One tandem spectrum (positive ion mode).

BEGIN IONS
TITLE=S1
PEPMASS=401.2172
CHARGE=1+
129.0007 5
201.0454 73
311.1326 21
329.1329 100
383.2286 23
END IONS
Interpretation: Composition C20H33O8+; not identified further. This scan alone may not settle the call. Some main peaks are unassigned, so the spectrum may be mixed. Eluted at 8.0 min.

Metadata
Source: Homo sapiens
Acquired on: LTQ Orbitrap Velos
Material: primary human airway epithelial cells
Time: 12 h
Extract: MPLEx chloroform/methanol, lipid phase
Treatment: icMERS-CoV infection
Method: lipidomics, positive mode, LC-MS/MS, LTQ Orbitrap Velos
Dataset: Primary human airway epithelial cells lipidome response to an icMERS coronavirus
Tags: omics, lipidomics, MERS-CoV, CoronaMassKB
